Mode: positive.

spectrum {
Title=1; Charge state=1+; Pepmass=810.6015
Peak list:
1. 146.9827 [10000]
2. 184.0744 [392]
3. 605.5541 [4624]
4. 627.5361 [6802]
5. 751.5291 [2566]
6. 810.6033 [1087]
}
Composition C44H86NNaO8P+; not identified further. This scan alone may not settle the call. Eluted at 1331 s.
Peaks:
  810.6033 precursor
  751.5291 C41H77NaO8P+ loss of C3H9N
  627.5361 C39H72NaO4+
  605.5541 C39H73O4+
  146.9827 C2H5NaO4P+

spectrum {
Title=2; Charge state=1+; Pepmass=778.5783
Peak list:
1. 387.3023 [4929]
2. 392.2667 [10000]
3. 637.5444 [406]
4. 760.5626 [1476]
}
Composition C45H81NO7P+; not identified further. This scan alone may not settle the call. Eluted at 1333 s.

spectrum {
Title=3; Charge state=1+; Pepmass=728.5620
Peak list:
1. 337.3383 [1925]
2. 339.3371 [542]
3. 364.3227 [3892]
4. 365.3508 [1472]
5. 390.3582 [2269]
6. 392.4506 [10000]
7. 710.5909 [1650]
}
Ion formula probably C41H79NO7P+. Much of the strong signal is not assigned to this ion. Eluted at 1336 s.

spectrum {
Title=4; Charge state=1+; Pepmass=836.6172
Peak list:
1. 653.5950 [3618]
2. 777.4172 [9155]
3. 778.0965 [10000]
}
Ion formula probably C46H88NNaO8P+. This scan alone may not settle the call. Much of the strong signal is not assigned to this ion. Eluted at 1340 s.

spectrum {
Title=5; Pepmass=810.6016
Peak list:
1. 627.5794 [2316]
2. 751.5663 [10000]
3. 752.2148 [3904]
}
Likely the lipid PC 36:1 (C44H86NO8P, [M+Na]+). This scan alone may not settle the call. Eluted at 1343 s.

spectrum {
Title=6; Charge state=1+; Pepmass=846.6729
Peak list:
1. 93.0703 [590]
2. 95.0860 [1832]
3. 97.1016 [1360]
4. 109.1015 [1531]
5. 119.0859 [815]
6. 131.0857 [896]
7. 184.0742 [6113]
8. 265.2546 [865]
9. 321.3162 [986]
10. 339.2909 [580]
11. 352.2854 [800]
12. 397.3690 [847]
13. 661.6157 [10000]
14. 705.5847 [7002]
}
Small ions: 119.0859 C9H11+, 109.1015 C8H13+, 97.1016 C7H13+, 95.0860 C7H11+, 93.0703 C7H9+. Eluted at 1343 s.

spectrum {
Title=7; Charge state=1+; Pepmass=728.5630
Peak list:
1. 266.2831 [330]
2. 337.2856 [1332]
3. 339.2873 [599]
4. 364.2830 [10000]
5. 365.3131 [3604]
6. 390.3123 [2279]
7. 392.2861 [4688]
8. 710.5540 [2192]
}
Ion formula probably C41H79NO7P+. Eluted at 1345 s.

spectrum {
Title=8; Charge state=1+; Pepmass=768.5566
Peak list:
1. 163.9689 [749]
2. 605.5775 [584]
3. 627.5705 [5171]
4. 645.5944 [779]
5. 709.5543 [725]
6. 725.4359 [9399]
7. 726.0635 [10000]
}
Composition C41H80NNaO8P+; not identified further. This scan alone may not settle the call. Much of the strong signal is not assigned to this ion. Eluted at 1348 s.

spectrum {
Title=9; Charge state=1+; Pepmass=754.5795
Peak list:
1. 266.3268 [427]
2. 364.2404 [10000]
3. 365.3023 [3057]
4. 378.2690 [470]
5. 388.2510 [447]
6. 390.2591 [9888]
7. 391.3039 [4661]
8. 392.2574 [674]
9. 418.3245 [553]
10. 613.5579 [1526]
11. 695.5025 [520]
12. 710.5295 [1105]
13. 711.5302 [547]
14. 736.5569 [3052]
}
Likely the lipid PE O-38:4 (C43H80NO7P, [M+H]+). Eluted at 1349 s.
Peaks:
  710.5295 C41H75O7P+•
  613.5579 C41H73O3+
  392.2574 C19H39NO5P+
  388.2510 C23H34NO4+

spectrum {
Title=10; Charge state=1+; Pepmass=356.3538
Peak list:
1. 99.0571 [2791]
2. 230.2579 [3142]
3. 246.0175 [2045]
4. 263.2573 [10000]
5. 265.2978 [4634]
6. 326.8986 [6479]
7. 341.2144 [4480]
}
Ion formula probably C22H46NO2+. Much of the strong signal is not assigned to this ion. Eluted at 1358 s.

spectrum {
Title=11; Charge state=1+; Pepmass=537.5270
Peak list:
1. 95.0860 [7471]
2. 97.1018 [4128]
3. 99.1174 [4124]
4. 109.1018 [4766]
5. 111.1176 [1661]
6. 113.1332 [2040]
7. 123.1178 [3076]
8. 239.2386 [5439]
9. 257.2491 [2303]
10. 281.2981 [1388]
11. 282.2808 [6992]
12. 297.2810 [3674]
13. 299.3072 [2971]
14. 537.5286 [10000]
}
Small ions: 123.1178 C9H15+, 113.1332 C8H17+, 111.1176 C8H15+, 109.1018 C8H13+, 99.1174 C7H15+, 97.1018 C7H13+, 95.0860 C7H11+. Eluted at 1362 s.

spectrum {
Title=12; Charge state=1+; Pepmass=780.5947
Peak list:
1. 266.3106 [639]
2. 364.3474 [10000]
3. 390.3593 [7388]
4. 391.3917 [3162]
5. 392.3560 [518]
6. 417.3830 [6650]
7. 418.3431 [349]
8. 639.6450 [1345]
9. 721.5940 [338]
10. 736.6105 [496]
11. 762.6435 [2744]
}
Ion formula probably C45H83NO7P+. Eluted at 1363 s.

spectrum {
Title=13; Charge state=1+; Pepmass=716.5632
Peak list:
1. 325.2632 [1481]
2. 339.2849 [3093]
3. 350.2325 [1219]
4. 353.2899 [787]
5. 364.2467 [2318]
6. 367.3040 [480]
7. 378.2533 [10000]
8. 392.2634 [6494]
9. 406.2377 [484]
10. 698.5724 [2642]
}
Ion formula probably C40H79NO7P+. Eluted at 1367 s.

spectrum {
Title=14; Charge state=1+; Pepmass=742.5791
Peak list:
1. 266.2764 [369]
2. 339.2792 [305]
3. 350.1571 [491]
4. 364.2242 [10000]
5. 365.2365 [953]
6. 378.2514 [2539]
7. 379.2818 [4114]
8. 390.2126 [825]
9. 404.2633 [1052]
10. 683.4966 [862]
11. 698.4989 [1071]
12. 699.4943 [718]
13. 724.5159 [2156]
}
Composition C42H81NO7P+; not identified further. This scan alone may not settle the call. Eluted at 1368 s.

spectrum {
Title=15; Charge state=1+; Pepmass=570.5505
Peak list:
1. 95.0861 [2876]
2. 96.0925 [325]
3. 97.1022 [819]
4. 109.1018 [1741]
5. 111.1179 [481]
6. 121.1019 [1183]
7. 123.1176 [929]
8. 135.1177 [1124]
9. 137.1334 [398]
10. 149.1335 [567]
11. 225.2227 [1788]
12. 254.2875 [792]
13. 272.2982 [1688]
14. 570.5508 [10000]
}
Ion formula probably C35H72NO4+. This scan alone may not settle the call. Eluted at 1371 s.
Peaks:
  570.5508 precursor
  225.2227 C15H29O+
  149.1335 C11H17+
  137.1334 C10H17+
  135.1177 C10H15+
  123.1176 C9H15+
  121.1019 C9H13+
  111.1179 C8H15+
  109.1018 C8H13+
  97.1022 C7H13+
  95.0861 C7H11+

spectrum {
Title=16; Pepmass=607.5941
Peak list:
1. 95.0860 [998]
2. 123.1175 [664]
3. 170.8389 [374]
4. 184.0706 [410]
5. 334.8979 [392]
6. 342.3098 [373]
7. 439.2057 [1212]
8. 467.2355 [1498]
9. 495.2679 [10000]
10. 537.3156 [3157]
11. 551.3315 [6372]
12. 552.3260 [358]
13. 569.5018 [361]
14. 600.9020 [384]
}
Small ions: 123.1175 C9H15+, 95.0860 C7H11+. Eluted at 1373 s.

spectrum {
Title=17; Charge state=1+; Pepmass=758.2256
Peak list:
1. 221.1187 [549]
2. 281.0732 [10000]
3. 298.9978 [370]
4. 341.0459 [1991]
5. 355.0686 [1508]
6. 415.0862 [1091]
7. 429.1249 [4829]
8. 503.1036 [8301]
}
Likely siloxane background ion. This scan alone may not settle the call. Eluted at 1378 s.

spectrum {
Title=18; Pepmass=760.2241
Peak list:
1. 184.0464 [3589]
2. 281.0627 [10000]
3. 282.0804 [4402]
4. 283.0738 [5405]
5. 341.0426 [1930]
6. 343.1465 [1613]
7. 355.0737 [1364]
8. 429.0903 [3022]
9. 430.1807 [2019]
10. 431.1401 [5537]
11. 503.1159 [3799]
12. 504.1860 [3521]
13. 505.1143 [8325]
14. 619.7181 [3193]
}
Likely siloxane background ion. This scan alone may not settle the call. Eluted at 1380 s.

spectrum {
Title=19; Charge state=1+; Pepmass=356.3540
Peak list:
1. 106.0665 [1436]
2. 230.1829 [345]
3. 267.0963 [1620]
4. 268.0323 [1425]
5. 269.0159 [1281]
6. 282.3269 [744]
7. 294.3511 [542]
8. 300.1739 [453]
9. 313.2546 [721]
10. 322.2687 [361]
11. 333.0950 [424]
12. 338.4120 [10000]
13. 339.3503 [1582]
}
Ion formula probably C22H46NO2+. Much of the strong signal is not assigned to this ion. Eluted at 1380 s.

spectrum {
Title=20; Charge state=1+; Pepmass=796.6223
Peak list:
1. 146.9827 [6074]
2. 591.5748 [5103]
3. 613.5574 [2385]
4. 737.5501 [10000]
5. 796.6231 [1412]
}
Ion formula probably C44H88NNaO7P+. Class: Glycerophospholipids. Eluted at 1381 s.
Peaks:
  796.6231 precursor
  737.5501 C41H79NaO7P+ loss of C3H9N
  591.5748 C39H75O3+
  146.9827 C2H5NaO4P+

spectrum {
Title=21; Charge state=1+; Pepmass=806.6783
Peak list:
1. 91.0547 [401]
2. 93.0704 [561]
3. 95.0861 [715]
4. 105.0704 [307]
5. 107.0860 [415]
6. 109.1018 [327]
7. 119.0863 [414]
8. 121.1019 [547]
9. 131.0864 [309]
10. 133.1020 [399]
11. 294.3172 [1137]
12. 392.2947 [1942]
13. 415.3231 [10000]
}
Small ions: 121.1019 C9H13+, 95.0861 C7H11+, 93.0704 C7H9+. Eluted at 1382 s.

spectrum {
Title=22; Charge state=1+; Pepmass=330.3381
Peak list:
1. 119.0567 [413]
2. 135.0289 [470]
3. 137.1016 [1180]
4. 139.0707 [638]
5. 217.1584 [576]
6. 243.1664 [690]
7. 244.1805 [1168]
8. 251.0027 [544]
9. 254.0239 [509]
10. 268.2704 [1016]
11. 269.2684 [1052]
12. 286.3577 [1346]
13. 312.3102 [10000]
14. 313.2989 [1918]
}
Ion formula probably C20H44NO2+. Much of the strong signal is not assigned to this ion. Eluted at 1384 s.

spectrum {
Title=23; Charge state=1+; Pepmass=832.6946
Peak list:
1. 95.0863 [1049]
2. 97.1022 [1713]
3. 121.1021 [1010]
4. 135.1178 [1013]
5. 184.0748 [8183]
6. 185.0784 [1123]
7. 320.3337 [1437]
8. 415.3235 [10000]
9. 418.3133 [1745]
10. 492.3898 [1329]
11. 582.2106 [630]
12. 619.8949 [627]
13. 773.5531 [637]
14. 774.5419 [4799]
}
Small ions: 135.1178 C10H15+, 121.1021 C9H13+, 97.1022 C7H13+, 95.0863 C7H11+. Eluted at 1385 s.

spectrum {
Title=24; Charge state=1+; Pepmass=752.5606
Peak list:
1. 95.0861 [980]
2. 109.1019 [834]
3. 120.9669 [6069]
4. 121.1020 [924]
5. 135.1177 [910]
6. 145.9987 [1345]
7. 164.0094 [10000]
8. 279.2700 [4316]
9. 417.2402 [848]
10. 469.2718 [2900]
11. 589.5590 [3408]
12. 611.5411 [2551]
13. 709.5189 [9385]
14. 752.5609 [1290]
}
Ion formula probably C41H80NNaO7P+. Class: Glycerophospholipids. This scan alone may not settle the call. Eluted at 1386 s.
Peaks:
  752.5609 precursor
  709.5189 C39H75NaO7P+ loss of C2H5N
  611.5411 C39H72NaO3+
  589.5590 C39H73O3+
  469.2718 C23H43NaO6P+
  417.2402 C19H39NaO6P+
  279.2700 C19H35O+
  164.0094 C2H8NNaO4P+
  145.9987 C2H6NNaO3P+
  135.1177 C10H15+
  121.1020 C9H13+
  109.1019 C8H13+
  95.0861 C7H11+

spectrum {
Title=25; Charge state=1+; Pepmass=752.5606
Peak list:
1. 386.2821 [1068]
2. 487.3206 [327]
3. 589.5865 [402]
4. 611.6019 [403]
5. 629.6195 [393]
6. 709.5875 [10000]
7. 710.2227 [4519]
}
Ion formula probably C41H80NNaO7P+. This scan alone may not settle the call. Eluted at 1386 s.

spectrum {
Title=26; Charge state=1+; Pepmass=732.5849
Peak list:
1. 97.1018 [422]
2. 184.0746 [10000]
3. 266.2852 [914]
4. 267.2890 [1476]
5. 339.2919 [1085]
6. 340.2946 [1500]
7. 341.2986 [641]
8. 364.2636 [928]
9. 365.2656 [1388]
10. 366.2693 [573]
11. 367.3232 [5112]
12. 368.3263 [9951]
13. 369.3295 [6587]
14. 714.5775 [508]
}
Ion formula probably C41H81NO7P+. Class: Glycerophospholipids. The selected precursor is its M+2 isotope peak. Eluted at 1387 s.

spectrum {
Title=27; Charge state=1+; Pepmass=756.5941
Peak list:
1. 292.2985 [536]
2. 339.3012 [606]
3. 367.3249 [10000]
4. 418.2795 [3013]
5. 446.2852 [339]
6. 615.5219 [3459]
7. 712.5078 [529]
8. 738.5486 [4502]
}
Likely the lipid PE O-38:3 (C43H82NO7P, [M+H]+). Eluted at 1388 s.

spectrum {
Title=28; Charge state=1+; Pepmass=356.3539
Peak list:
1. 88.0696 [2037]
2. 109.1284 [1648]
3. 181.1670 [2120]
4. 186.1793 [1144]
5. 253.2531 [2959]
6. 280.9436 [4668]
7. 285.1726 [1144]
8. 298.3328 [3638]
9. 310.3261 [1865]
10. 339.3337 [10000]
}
Composition C22H46NO2+; not identified further. Much of the strong signal is not assigned to this ion. Eluted at 1390 s.

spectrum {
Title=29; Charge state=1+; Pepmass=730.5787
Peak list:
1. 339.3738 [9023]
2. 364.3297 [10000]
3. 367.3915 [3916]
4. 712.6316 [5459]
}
Composition C41H81NO7P+; not identified further. This scan alone may not settle the call. Much of the strong signal is not assigned to this ion. Eluted at 1391 s.

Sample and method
Species: Homo sapiens
Mass spectrometer: LTQ Orbitrap Velos
Study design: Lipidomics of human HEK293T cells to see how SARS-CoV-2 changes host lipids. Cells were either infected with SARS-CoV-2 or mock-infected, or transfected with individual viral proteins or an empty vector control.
Material: cells
Time: 48 h
Strain: HEK293T
Treatment: viral protein NSP7 plasmid
Data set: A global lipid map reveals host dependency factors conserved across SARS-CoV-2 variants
